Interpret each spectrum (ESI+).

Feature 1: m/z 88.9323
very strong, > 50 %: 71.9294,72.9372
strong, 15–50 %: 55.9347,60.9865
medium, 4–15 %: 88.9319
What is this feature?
Reads as inorganic or metal-containing ion. (p = 0.80). Observed at 0.1 min.

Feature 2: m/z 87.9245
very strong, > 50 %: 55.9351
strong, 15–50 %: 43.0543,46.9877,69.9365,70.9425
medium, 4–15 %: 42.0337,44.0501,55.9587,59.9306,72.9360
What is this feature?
Reads as inorganic or metal-containing ion. (p = 0.80). Observed at 0.1 min.

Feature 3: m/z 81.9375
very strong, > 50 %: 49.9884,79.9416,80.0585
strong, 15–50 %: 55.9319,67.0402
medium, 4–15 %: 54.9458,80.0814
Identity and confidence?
Reads as inorganic or metal-containing ion. This scan alone may not settle the call. (p = 0.78). Observed at 0.2 min.

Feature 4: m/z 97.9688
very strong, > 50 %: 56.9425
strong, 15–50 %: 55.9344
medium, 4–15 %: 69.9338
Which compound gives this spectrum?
Reads as inorganic or metal-containing ion. (p = 0.80). Observed at 0.3 min.

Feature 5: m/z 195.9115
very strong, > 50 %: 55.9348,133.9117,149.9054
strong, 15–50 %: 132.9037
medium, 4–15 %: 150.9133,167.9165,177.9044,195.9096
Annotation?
Reads as inorganic or metal-containing ion. (p = 0.80). Observed at 0.3 min.

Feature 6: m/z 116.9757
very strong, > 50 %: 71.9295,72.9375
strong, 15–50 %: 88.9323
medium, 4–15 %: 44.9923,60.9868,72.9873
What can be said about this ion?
Reads as inorganic or metal-containing ion. (p = 0.80). Observed at 0.3 min.

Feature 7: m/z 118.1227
very strong, > 50 %: 58.0656 [C3H8N+ (loss of C3H8O)],59.0735,72.9374
strong, 15–50 %: 44.0501 [C2H6N+ (loss of C4H10O)],45.0342 [C2H5O+ (loss of C4H11N)],55.9350,71.9293,72.0813 [C4H10N+ (loss of C2H6O)],100.1124 [C6H14N+ (loss of H2O)]
medium, 4–15 %: 60.9877,73.9382,74.0971 [C4H12N+ (loss of C2H4O)],89.9397,118.1231 [precursor]
What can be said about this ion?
The ion is C6H16NO+. (p = 1.00). Observed at 0.4 min.

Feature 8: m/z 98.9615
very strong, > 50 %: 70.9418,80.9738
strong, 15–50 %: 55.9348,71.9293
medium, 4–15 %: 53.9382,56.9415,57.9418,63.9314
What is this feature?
Reads as inorganic or metal-containing ion. (p = 0.80). Observed at 0.4 min.

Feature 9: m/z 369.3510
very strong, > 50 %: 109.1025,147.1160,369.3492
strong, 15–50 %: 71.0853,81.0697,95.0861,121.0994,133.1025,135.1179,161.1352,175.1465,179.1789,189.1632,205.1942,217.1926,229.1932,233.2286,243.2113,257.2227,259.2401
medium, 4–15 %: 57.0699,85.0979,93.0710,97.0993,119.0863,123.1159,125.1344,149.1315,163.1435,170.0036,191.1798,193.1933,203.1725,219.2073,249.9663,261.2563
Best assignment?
The ion is C27H45+. This scan alone may not settle the call. Observed at 0.5 min.

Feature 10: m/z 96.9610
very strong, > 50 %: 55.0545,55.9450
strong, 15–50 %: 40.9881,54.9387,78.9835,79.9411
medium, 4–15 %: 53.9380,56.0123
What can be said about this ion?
Reads as inorganic or metal-containing ion. (p = 0.80). Observed at 0.5 min.

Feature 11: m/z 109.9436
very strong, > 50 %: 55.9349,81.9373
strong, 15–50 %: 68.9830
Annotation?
Reads as inorganic or metal-containing ion. (p = 0.80). Observed at 0.6 min.

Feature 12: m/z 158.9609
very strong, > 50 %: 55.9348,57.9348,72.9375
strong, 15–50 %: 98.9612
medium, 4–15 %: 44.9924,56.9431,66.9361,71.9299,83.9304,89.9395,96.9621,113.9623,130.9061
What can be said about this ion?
Reads as inorganic or metal-containing ion. (p = 0.80). Observed at 0.6 min.

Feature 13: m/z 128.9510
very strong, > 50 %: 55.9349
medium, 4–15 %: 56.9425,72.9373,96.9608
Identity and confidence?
Reads as inorganic or metal-containing ion. (p = 0.80). Observed at 0.7 min.

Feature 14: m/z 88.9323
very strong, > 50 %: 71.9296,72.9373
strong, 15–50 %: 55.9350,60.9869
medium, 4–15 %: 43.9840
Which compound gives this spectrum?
Reads as inorganic or metal-containing ion. (p = 0.80). Observed at 0.7 min.

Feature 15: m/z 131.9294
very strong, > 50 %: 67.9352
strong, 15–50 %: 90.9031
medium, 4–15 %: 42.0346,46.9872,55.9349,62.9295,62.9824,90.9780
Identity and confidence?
Reads as inorganic or metal-containing ion. (p = 0.80). Observed at 0.7 min.

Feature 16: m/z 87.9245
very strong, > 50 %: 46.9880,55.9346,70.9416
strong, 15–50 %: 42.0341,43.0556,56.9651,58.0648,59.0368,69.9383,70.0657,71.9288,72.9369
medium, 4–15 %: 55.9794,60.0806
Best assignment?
Reads as inorganic or metal-containing ion. (p = 0.80). Observed at 0.7 min.

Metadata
Organism: Homo sapiens
Instrument: 6545 Q-TOF LC/MS
Study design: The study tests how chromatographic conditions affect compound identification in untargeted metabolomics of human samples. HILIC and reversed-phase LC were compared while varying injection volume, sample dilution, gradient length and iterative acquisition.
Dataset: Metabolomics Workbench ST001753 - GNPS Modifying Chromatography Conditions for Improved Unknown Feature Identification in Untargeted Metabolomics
Keywords: GNPS
